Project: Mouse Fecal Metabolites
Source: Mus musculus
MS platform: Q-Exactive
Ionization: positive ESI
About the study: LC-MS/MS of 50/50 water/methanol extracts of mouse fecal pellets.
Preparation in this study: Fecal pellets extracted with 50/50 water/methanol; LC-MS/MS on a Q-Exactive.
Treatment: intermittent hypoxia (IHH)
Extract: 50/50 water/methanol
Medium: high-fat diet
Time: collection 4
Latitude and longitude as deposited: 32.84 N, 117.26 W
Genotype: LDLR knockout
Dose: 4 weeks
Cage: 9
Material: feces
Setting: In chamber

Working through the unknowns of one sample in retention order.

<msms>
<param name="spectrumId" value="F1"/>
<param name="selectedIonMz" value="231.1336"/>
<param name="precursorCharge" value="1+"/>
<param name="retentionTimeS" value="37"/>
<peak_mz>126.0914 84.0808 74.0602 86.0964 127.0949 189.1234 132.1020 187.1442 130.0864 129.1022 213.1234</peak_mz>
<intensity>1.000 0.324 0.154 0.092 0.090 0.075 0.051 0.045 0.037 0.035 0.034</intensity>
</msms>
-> Likely N,N'-Diacetyl-lysine, CC(=O)NCCCCC(NC(C)=O)C(=O)O (C10H18N2O4, [M+H]+).
Possible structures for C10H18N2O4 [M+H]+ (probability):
N,N'-Diacetyl-lysine, CC(=O)NCCCCC(NC(C)=O)C(=O)O, p=75%
something else, p=25%

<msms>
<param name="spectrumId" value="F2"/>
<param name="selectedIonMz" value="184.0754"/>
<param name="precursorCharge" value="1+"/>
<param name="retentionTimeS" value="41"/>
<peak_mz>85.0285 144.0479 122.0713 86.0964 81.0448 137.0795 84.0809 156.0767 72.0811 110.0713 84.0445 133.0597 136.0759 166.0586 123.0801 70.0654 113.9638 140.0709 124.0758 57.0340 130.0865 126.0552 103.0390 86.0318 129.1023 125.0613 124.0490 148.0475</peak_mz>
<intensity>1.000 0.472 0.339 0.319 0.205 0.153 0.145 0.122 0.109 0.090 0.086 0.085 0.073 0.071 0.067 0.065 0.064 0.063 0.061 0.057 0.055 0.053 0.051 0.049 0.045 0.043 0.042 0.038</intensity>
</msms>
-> Low-mass fragments fit 86.0964 C5H12N+, 72.0811 C4H10N+, 70.0654 C4H8N+, 57.0340 C3H5O+.

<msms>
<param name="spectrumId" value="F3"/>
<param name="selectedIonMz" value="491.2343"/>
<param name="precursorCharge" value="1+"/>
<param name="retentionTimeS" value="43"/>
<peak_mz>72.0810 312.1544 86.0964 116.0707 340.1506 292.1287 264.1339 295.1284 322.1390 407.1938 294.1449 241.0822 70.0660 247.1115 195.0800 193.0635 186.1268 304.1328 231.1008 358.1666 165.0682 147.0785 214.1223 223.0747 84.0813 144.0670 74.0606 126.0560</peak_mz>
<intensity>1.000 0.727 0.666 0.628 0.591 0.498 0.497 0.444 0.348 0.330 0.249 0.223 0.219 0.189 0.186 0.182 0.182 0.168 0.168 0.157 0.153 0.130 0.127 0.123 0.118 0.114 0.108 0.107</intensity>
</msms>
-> Tentative composition C20H35N4O10+.
Possible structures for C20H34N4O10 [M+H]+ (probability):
CC(C)C(NC(=O)C(CC(N)=O)NCC(=O)C(O)C(O)C(O)CO)C(=O)N1CCCC1C(=O)O (in silico), p=15%
something else, p=85%

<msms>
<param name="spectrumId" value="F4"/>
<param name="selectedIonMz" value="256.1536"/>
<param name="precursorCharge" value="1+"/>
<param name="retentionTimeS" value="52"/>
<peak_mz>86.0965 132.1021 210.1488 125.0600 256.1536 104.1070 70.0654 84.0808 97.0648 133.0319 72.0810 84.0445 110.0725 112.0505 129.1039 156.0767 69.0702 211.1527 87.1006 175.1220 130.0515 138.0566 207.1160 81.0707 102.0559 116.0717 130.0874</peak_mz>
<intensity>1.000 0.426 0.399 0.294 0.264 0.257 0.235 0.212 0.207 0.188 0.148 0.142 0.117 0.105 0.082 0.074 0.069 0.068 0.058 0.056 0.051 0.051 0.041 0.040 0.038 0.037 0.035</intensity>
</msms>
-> Mass differences fit CH2O2 to 210.1488. Tentative composition C13H22NO4+. Class: Carboxylic acids and derivatives.

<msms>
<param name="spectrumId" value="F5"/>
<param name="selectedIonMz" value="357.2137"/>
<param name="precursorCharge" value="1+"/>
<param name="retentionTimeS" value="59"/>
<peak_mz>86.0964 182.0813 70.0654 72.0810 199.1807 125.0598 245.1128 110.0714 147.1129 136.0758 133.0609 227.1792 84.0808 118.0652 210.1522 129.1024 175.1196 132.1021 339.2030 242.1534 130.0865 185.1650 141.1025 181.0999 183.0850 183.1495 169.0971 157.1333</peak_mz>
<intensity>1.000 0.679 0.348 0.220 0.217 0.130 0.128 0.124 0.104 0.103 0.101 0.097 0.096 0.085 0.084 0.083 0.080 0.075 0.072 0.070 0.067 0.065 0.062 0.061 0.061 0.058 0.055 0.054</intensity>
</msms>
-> C16H29N4O5+; most likely C16H28N4O5 as [M+H]+. No structure assigned. This scan alone may not settle the call.

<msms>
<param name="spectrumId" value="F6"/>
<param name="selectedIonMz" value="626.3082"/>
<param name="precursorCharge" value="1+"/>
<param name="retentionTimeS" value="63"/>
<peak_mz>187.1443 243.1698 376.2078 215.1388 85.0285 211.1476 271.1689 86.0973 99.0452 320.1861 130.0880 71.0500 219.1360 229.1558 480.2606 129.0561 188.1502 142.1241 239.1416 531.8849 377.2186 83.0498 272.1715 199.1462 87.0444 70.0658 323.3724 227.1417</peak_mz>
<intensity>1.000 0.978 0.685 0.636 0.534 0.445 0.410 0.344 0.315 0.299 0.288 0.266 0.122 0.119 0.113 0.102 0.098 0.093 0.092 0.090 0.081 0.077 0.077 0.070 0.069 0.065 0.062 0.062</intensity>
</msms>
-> Low-mass fragments fit 99.0452 C5H7O2+, 87.0444 C4H7O2+, 86.0973 C5H12N+, 85.0285 C4H5O2+, 83.0498 C5H7O+, 71.0500 C4H7O+, 70.0658 C4H8N+. Possible markers: 86.0973 (leucine or isoleucine immonium).

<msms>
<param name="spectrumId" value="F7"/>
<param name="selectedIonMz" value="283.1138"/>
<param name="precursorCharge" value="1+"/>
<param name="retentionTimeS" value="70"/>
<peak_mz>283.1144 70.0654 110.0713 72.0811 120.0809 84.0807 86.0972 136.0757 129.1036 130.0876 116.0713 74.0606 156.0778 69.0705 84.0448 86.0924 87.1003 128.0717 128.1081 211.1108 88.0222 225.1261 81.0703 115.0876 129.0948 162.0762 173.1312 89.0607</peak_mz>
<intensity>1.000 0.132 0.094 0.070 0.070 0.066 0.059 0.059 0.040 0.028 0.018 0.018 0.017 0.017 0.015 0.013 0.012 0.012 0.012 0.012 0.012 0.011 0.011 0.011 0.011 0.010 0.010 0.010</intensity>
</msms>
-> Low-mass fragments fit 128.0717 C6H10NO2+, 116.0713 C5H10NO2+, 86.0972 C5H12N+, 84.0448 C4H6NO+, 74.0606 C3H8NO+, 72.0811 C4H10N+, 70.0654 C4H8N+, 69.0705 C5H9+. Possible markers: 86.0972 (leucine or isoleucine immonium), 70.0654 (proline immonium).

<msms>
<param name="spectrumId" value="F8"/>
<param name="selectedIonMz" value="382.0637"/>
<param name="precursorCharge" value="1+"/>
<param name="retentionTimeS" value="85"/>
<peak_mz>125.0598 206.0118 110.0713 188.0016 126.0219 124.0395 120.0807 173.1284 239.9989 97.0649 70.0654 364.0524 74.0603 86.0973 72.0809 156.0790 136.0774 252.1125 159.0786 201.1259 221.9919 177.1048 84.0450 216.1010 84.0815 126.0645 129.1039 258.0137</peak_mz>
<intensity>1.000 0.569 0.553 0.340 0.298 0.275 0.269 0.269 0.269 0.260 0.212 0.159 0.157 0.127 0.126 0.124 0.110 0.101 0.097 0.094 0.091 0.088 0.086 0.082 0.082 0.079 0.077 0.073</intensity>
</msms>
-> Mass differences fit H2O to 364.0524. Low-mass fragments fit 120.0807 C8H10N+, 86.0973 C5H12N+, 84.0815 C5H10N+, 84.0450 C4H6NO+, 74.0603 C3H8NO+, 72.0809 C4H10N+, 70.0654 C4H8N+. Possible markers: 120.0807 (phenylalanine immonium), 70.0654 (proline immonium). Candidate ion formulas, none certain: C11H17N3O10P+, score 0.58. If right, neutral C11H16N3O10P, [M+H]+.

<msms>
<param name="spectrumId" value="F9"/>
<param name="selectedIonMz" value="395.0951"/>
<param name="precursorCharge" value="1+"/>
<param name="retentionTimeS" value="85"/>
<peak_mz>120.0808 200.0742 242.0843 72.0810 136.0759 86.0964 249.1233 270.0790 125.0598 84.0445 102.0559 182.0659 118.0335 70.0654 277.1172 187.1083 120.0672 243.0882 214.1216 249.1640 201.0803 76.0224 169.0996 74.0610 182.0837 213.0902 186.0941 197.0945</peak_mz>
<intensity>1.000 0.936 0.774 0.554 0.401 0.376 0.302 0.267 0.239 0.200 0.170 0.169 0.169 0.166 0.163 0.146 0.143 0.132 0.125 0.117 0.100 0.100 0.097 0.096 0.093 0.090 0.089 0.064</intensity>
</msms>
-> Low-mass fragments fit 120.0808 C8H10N+, 102.0559 C4H8NO2+, 86.0964 C5H12N+, 84.0445 C4H6NO+, 74.0610 C3H8NO+, 72.0810 C4H10N+, 70.0654 C4H8N+. Possible markers: 120.0808 (phenylalanine immonium), 84.0445 (glutamate or glutamine fragment), 70.0654 (proline immonium).

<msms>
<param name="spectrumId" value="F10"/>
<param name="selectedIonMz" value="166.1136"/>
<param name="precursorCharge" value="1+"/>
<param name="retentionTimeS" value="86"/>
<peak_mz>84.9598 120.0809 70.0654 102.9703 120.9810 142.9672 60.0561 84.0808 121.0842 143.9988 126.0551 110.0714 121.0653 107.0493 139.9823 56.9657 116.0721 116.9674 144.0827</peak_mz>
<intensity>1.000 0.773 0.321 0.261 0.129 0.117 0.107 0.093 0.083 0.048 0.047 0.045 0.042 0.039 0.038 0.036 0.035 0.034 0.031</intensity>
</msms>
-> No annotation.

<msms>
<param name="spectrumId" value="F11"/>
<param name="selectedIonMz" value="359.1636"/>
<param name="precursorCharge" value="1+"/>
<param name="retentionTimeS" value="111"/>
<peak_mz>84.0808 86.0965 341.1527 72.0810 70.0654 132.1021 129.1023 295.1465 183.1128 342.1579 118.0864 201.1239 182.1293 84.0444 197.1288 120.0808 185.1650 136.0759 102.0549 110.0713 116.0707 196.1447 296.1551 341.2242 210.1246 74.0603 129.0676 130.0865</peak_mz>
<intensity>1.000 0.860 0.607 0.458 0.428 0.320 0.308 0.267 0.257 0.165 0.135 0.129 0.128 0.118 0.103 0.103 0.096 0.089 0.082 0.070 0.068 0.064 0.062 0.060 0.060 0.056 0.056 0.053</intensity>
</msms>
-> Mass differences fit H2O to 341.1527, CH2O2 + H2O to 295.1465. C16H27N2O5S+; most likely C16H26N2O5S as [M+H]+. No structure assigned.

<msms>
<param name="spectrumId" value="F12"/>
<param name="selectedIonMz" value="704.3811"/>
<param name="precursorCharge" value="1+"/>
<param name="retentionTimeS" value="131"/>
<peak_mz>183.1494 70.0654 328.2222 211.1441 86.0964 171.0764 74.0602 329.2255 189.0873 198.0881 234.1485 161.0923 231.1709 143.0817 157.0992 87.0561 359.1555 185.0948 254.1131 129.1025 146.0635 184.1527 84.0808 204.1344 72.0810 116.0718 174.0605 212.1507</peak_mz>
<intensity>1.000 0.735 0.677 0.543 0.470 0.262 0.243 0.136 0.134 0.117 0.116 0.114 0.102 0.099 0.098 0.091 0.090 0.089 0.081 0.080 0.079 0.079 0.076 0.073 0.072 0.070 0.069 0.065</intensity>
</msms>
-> Tentative composition C30H54N7O12+.

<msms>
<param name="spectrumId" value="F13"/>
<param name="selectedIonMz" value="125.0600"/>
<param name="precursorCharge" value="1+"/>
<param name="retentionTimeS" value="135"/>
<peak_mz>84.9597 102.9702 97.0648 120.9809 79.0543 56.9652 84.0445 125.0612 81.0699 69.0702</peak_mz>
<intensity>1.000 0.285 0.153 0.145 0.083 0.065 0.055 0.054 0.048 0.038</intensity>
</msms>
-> Mass differences fit CO to 97.0648. Tentative composition C7H9O2+. May be an in-source fragment. Some main peaks are unassigned, so the spectrum may be mixed.

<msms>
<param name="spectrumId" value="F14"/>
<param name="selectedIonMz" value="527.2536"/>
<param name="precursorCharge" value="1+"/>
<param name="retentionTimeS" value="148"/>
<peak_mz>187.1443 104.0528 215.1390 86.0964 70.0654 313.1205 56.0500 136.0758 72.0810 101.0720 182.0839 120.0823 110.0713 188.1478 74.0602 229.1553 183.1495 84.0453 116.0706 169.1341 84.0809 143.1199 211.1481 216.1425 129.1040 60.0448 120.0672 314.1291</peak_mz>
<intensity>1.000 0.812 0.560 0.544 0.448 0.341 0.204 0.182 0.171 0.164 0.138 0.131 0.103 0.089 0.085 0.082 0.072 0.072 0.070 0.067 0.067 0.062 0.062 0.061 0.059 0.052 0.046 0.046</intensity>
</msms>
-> Low-mass fragments fit 116.0706 C5H10NO2+, 101.0720 C4H9N2O+, 86.0964 C5H12N+, 84.0453 C4H6NO+, 74.0602 C3H8NO+, 72.0810 C4H10N+, 70.0654 C4H8N+, 56.0500 C3H6N+. Possible markers: 86.0964 (leucine or isoleucine immonium), 70.0654 (proline immonium).

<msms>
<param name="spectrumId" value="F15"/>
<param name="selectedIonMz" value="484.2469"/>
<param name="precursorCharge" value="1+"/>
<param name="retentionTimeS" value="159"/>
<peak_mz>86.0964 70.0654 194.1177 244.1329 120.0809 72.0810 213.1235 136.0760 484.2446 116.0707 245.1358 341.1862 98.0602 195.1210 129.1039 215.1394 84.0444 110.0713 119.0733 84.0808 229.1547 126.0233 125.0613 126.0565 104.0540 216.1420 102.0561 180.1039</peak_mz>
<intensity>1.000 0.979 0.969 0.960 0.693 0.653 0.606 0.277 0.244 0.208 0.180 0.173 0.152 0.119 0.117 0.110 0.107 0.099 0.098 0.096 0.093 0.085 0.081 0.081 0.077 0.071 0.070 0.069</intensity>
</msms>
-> Low-mass fragments fit 120.0809 C8H10N+, 116.0707 C5H10NO2+, 102.0561 C4H8NO2+, 86.0964 C5H12N+, 84.0808 C5H10N+, 84.0444 C4H6NO+, 72.0810 C4H10N+, 70.0654 C4H8N+. Possible markers: 120.0809 (phenylalanine immonium), 86.0964 (leucine or isoleucine immonium), 70.0654 (proline immonium).

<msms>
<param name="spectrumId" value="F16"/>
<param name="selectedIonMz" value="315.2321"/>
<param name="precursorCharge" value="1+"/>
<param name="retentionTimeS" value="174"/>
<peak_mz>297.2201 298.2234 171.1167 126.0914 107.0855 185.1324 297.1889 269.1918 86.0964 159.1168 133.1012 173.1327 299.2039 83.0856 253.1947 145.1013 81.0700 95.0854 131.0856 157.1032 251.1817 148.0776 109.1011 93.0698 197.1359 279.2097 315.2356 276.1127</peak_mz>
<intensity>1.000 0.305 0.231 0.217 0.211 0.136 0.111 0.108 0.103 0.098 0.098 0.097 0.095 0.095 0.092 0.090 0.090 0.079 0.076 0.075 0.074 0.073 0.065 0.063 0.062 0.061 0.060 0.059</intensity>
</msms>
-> Mass differences fit C2H6O to 269.1918. Low-mass fragments fit 173.1327 C13H17+, 171.1167 C13H15+, 159.1168 C12H15+, 145.1013 C11H13+, 133.1012 C10H13+, 107.0855 C8H11+, 86.0964 C5H12N+, 83.0856 C6H11+.

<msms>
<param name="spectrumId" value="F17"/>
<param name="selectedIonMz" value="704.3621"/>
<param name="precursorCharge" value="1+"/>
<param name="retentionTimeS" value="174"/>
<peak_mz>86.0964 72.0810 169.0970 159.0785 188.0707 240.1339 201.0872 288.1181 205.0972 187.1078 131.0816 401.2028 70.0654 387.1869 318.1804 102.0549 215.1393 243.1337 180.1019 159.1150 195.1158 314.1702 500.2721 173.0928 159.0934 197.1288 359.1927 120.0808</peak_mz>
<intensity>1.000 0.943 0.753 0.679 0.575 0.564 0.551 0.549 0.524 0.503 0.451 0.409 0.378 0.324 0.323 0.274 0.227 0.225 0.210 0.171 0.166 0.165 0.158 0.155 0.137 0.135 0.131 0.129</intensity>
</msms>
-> C33H50N7O10+; most likely C33H49N7O10 as [M+H]+. No structure assigned.

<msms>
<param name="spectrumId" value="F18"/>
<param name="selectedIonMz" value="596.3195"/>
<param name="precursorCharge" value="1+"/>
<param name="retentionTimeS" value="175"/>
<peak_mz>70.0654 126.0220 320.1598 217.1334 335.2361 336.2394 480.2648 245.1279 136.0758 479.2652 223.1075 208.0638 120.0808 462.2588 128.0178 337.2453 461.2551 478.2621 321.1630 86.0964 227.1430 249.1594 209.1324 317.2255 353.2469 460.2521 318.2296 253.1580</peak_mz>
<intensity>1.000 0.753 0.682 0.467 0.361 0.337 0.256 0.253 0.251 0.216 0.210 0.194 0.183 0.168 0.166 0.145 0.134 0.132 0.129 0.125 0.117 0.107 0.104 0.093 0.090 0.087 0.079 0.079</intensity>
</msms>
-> Low-mass fragments fit 120.0808 C8H10N+, 86.0964 C5H12N+, 70.0654 C4H8N+. Possible markers: 120.0808 (phenylalanine immonium), 70.0654 (proline immonium).

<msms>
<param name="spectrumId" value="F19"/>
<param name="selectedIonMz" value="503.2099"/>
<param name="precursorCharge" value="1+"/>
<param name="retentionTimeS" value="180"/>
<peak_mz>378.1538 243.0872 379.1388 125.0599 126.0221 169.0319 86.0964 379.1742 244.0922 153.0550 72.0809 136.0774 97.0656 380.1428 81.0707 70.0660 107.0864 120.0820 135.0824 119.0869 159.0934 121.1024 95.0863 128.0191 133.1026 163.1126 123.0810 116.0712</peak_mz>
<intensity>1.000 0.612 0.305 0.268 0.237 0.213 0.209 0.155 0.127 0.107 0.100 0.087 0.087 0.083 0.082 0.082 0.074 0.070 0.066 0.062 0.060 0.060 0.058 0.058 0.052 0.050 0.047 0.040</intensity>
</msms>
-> Low-mass fragments fit 121.1024 C9H13+, 107.0864 C8H11+, 97.0656 C6H9O+, 95.0863 C7H11+, 86.0964 C5H12N+, 81.0707 C6H9+, 72.0809 C4H10N+, 70.0660 C4H8N+. Possible markers: 86.0964 (leucine or isoleucine immonium).
